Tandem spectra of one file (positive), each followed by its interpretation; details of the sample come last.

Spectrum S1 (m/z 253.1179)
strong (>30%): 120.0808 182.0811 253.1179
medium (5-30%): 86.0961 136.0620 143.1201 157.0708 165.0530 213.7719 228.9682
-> Best ion formula, uncertain: C12H17N2O4+. Estimated probability 0.65. Retention 63 s.
Peaks: 86.0961 C5H12N+; 120.0808 C8H10N+; 136.0620 C7H8N2O+•; 165.0530 C9H9O3+ (C3H8N2O lost); 182.0811 C9H12NO3+ (C3H5NO lost); 253.1179 C12H17N2O4+ (precursor)
Chance of each structure for C12H16N2O4 [M+H]+: H-Phe-Ser-OH, NC(Cc1ccccc1)C(=O)NC(CO)C(=O)O 0.14; none of these 0.86

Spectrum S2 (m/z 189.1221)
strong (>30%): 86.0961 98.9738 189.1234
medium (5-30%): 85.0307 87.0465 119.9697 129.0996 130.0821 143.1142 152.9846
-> C8H17N2O3+; most likely C8H16N2O3 as [M+H]+. No structure assigned. Retention 61 s.

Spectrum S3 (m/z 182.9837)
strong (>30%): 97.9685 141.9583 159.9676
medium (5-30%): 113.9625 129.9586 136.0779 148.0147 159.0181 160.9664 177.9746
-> Likely inorganic or metal-containing ion. Estimated probability 0.80. Retention 64 s.

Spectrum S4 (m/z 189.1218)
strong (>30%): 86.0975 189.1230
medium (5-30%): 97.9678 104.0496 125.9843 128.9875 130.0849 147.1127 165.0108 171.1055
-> Best ion formula, uncertain: C8H17N2O3+. Retention 64 s.

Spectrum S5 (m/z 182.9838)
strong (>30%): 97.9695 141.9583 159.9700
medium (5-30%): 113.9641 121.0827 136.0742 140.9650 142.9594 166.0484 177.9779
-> Likely inorganic or metal-containing ion. Estimated probability 0.80. Retention 60 s.

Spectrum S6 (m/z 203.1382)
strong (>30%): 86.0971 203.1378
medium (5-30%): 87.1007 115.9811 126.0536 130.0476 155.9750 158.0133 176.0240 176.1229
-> C9H19N2O3+; most likely C9H18N2O3 as [M+H]+. No structure assigned. Likely class: Carboxylic acids and derivatives. Estimated probability 0.82. Retention 60 s.
Peaks: 86.0971 C5H12N+; 126.0536 C6H8NO2+ (C3H11NO lost); 203.1378 C9H19N2O3+ (precursor)
Chance of each structure for C9H18N2O3 [M+H]+: Leu-ala, CC(C)CC(N)C(=O)NC(C)C(=O)O 0.23; Ala-Ile, CCC(C)C(NC(=O)C(C)N)C(=O)O 0.03; none of these 0.74

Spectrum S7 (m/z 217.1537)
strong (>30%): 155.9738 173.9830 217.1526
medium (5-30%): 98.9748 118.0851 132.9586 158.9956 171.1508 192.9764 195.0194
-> Composition C10H21N2O3+; not identified further. This scan alone may not settle the call. Much of the strong signal is not assigned to this ion. Retention 65 s.

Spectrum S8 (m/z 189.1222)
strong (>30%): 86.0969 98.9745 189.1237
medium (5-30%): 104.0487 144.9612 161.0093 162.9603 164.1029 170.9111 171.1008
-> C8H17N2O3+; most likely C8H16N2O3 as [M+H]+. No structure assigned. Likely class: Carboxylic acids and derivatives. Estimated probability 0.80. Retention 63 s.
Peaks: 86.0969 C5H12N+; 104.0487 C7H6N+ (CH11NO3 lost); 189.1237 C8H17N2O3+ (precursor)
Chance of each structure for C8H16N2O3 [M+H]+: CCCNC(C)C(=O)NCC(=O)O (in silico) 0.09; N-carbamoyl-2-ethyl-2-methoxybutanamide, CCC(CC)(OC)C(=O)NC(N)=O 0.04; none of these 0.87

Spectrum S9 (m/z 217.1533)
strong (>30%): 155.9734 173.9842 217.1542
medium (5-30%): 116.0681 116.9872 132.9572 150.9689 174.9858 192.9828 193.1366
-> Composition C10H21N2O3+; not identified further. This scan alone may not settle the call. Much of the strong signal is not assigned to this ion. Retention 66 s.

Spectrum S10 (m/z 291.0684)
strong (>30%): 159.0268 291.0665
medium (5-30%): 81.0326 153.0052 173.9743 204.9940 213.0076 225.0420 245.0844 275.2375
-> C10H12N4NaO5+; most likely C10H12N4O5 as [M+Na]+. No structure assigned. This ion alone may not settle the call. Estimated probability 0.82. Retention 66 s.
Peaks: 81.0326 C5H5O+; 159.0268 C5H4N4NaO+; 291.0665 C10H12N4NaO5+ (precursor)

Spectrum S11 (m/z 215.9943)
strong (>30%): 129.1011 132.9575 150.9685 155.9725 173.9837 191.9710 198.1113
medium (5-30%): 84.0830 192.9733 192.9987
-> Likely inorganic or metal-containing ion. This scan alone may not settle the call. Estimated probability 0.78. Retention 60 s.

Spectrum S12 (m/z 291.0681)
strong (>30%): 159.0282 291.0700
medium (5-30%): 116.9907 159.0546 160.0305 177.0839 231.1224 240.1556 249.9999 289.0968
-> C10H12N4NaO5+; most likely C10H12N4O5 as [M+Na]+. No structure assigned. This ion alone may not settle the call. Estimated probability 0.81. Retention 64 s.
Peaks: 159.0546 C9H7N2O+; 291.0700 C10H12N4NaO5+ (precursor)

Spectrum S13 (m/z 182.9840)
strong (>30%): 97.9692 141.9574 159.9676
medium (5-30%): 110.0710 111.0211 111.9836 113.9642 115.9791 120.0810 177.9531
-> Likely inorganic or metal-containing ion. Estimated probability 0.80. Retention 65 s.

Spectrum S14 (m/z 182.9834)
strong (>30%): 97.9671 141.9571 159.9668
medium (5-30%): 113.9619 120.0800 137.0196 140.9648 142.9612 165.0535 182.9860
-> Likely inorganic or metal-containing ion. Estimated probability 0.80. Retention 62 s.

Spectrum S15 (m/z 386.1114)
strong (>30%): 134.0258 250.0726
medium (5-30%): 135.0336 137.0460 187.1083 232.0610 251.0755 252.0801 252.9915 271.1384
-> [M+H]+ of C14H19N5O6S, probably NC(CCSCC1OC(n2cnc3c(O)ncnc32)C(O)C1O)C(=O)O. Likely class: 5'-deoxyribonucleosides. Estimated probability 0.80. Retention 61 s.
Peaks: 134.0258 C4H8NO2S+ (piece *SCCC(N)C(=O)O); 137.0460 C5H5N4O+ (piece *n1cnc2c(O)ncnc21); 187.1083 C8H15N2O3+; 252.0801 C11H14N3O2S+; 252.9915 C9H5N2O5S+; 271.1384 C11H19N4O4+
Chance of each structure for C14H19N5O6S [M+H]+: NC(CCSCC1OC(n2cnc3c(O)ncnc32)C(O)C1O)C(=O)O 0.80; none of these 0.20

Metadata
Organism or sample type: Mus musculus
Instrument: maXis
Preparation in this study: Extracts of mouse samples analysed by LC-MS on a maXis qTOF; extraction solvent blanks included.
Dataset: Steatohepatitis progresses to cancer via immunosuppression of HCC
